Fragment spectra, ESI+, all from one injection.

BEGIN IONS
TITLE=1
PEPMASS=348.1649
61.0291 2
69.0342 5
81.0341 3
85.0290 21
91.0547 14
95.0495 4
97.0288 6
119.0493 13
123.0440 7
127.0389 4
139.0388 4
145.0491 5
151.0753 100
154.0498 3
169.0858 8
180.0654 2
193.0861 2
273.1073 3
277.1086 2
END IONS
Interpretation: Likely COc1cc(CCO)ccc1OC1OC(CO)C(O)C(O)C1O or a close isomer (C15H22O8, [M+NH4]+). Energy setting: 27.5.
Assigned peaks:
69.0342 = C4H5O+
85.0290 = C4H5O2+
91.0547 = C7H7+
97.0288 = C5H5O2+
119.0493 = C8H7O+
123.0440 = C7H7O2+
139.0388 = C7H7O3+
145.0491 = C6H9O4+
151.0753 = C9H11O2+
169.0858 = C9H13O3+
Chance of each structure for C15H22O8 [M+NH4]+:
COc1cc(CCO)ccc1OC1OC(CO)C(O)C(O)C1O (11%)
COc1cc(CCOC2OC(CO)C(O)C(O)C2O)ccc1O (8%)
COc1ccc(CCO)cc1OC1OC(CO)C(O)C(O)C1O (in silico) (3%)
something else (78%)

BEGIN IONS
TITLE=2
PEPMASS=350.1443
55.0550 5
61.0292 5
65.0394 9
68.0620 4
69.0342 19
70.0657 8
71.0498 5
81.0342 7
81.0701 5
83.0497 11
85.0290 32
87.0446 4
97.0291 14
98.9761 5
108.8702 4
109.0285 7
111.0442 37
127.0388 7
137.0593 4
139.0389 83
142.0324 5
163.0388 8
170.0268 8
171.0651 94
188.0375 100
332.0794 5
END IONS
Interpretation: Small ions: 139.0389 C7H7O3+, 127.0388 C6H7O3+, 111.0442 C6H7O2+, 109.0285 C6H5O2+, 85.0290 C4H5O2+, 83.0497 C5H7O+, 70.0657 C4H8N+. Energy setting: 27.5.

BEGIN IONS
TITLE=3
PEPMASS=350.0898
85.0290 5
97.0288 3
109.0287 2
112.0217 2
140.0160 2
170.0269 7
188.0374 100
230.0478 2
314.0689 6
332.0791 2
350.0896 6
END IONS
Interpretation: Ion C13H20NO8S+, likely [M+H]+ of C13H19NO8S; structure open. Energy setting: 27.5.
Assigned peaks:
85.0290 = C4H5O2+
170.0269 = C7H8NO2S+
188.0374 = C7H10NO3S+
314.0689 = C13H16NO6S+ loss of 2 H2O
350.0896 = C13H20NO8S+ precursor

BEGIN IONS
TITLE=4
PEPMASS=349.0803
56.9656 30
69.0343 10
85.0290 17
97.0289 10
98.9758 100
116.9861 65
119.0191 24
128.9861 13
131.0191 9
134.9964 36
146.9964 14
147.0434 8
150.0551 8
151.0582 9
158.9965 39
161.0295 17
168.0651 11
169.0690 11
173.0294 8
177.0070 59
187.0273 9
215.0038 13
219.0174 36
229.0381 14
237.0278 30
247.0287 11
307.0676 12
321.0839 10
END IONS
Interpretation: Small ions: 97.0289 C5H5O2+, 85.0290 C4H5O2+. Energy setting: 27.5.

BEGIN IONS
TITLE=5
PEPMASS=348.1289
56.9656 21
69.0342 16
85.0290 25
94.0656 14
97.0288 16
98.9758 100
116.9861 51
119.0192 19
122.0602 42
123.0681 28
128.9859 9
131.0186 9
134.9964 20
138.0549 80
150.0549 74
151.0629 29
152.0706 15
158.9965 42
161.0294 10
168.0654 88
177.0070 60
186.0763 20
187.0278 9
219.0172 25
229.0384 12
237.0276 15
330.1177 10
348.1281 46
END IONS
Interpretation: Ion C14H22NO9+, likely [M+H]+ of C14H21NO9; structure open. Energy setting: 27.5.
Assigned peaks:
69.0342 = C4H5O+
85.0290 = C4H5O2+
94.0656 = C6H8N+
97.0288 = C5H5O2+
122.0602 = C7H8NO+
123.0681 = C7H9NO+•
138.0549 = C7H8NO2+
150.0549 = C8H8NO2+
151.0629 = C8H9NO2+•
152.0706 = C8H10NO2+
168.0654 = C8H10NO3+
186.0763 = C8H12NO4+
330.1177 = C14H20NO8+ loss of H2O
348.1281 = C14H22NO9+ precursor

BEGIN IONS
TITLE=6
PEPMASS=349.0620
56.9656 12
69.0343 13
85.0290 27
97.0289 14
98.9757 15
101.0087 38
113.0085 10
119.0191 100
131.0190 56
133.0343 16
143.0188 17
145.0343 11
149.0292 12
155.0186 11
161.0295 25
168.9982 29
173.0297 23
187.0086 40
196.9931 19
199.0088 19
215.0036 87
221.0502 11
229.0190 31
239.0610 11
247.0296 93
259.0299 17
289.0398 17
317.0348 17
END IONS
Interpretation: Neutral losses: C6H10O5 to 187.0086, C6H8O6 to 173.0297, C6H12O6 to 168.9982. Small ions: 97.0289 C5H5O2+, 85.0290 C4H5O2+. Energy setting: 27.5.

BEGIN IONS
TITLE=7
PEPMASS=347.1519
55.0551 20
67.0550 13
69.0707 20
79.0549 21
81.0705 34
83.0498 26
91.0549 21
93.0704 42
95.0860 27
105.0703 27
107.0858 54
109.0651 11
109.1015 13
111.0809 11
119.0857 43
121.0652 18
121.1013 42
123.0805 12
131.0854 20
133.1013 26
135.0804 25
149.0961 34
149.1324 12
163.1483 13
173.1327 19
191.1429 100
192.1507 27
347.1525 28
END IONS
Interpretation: Small ions: 173.1327 C13H17+, 163.1483 C12H19+, 149.1324 C11H17+, 149.0961 C10H13O+, 135.0804 C9H11O+, 133.1013 C10H13+, 131.0854 C10H11+, 123.0805 C8H11O+, 121.1013 C9H13+, 121.0652 C8H9O+, 119.0857 C9H11+, 111.0809 C7H11O+, 109.1015 C8H13+, 109.0651 C7H9O+, 107.0858 C8H11+, 105.0703 C8H9+, 95.0860 C7H11+, 93.0704 C7H9+, 83.0498 C5H7O+, 81.0705 C6H9+. Candidate ion formulas, none certain: C16H27O6S+ (84% of fragment height); C19H24ClN2O2+ (84% of fragment height). Energy setting: 27.5.

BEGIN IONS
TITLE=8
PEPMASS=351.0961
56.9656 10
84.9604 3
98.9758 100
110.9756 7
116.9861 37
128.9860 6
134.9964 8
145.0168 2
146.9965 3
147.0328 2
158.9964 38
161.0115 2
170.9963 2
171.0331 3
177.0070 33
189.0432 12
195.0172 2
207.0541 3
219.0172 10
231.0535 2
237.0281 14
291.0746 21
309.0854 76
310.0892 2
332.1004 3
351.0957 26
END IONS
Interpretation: Reads as calcium adduct ion (CaC12H23O9+). Energy setting: 27.5.

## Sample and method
Species named by the depositors: Cinnamomum camphora
Mass spectrometer: Q Exactive
Data set: Reference metabolome of Cinnamomum camphora, several tissues, redundant spectra removed
